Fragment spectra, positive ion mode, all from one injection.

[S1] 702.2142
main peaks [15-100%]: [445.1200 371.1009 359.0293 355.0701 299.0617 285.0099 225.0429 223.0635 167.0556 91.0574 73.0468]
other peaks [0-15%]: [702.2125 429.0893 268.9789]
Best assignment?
Likely siloxane background ion. (p = 0.95). It comes off at 580 s.

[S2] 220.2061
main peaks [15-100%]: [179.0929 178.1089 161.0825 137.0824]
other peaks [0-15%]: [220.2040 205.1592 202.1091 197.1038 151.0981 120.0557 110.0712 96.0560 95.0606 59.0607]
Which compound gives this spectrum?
Unassigned. It comes off at 600 s.

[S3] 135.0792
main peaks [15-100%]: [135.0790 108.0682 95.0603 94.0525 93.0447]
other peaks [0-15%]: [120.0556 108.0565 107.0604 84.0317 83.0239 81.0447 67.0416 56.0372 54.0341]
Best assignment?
Losses from the precursor: HCN to 108.0682. By mass alone: 120.0556 C6H6N3+, 95.0603 C5H7N2+, 93.0447 C5H5N2+. It comes off at 592 s.

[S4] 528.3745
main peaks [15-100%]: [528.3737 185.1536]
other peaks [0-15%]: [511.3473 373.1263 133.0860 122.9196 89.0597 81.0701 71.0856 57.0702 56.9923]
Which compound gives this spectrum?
[M+NH4]+ of C25H50O10; best candidate, uncertain: CCCCCCCCC(=O)OCCOCCOCCOCCOCCOCCOCCOCCO. Class: Fatty Acyls. (p = 0.66). It comes off at 600 s.
Annotated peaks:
- 528.3737 C25H54NO10+ (precursor)
- 511.3473 C25H51O10+ (loss of NH3)
- 185.1536 C11H21O2+
- 89.0597 C4H9O2+
- 71.0856 C5H11+
- 57.0702 C4H9+
Candidates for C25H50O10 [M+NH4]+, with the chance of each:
- CCCCCCCCC(=O)OCCOCCOCCOCCOCCOCCOCCOCCO: 0.66
- other: 0.34

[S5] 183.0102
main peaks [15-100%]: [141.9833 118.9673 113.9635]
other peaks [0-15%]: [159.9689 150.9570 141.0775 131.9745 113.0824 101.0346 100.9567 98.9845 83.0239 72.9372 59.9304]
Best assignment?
Likely inorganic or metal-containing ion. (p = 0.80). It comes off at 596 s.

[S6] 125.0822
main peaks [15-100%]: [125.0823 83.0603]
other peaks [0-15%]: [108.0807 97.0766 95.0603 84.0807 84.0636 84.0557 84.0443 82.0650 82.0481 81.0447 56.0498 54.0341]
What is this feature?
Candidate ion formulas, none certain: C5H9N4+ (score 0.79, explains 58%). If right, neutral C5H8N4, [M+H]+. By mass alone: 83.0603 C4H7N2+, 82.0650 C5H8N+. It comes off at 595 s.

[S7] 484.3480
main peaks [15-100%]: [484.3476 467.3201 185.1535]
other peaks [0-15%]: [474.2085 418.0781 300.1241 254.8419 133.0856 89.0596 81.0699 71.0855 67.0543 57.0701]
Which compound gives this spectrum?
[M+NH4]+ of C23H46O9, probably CCCCCCCCC(=O)OCCOCCOCCOCCOCCOCCOCCO. Class: Fatty Acyls. (p = 0.72). It comes off at 585 s.
Annotated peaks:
- 484.3476 C23H50NO9+ (precursor)
- 467.3201 C23H47O9+ (loss of NH3)
- 185.1535 C11H21O2+ (piece *CCOC(=O)CCCCCCCC)
- 89.0596 C4H9O2+ (piece *CCOCCO)
- 81.0699 C6H9+
- 71.0855 C5H11+ (piece *CCCCC)
- 57.0701 C4H9+ (piece *CCCC)
Candidates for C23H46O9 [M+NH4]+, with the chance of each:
- CCCCCCCCC(=O)OCCOCCOCCOCCOCCOCCOCCO: 0.72
- other: 0.28

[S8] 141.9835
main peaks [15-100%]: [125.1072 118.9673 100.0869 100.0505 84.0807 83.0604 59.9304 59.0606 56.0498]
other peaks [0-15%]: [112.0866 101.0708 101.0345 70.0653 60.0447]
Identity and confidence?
No confident match or formula. It comes off at 592 s.

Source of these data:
MS platform: Q Exactive
Study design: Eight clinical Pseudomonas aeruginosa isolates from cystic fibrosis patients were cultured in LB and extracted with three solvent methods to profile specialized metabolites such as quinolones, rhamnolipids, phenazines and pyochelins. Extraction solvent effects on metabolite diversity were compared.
This injection: run type: blank
Project: P aeruginosa specialized metabolome
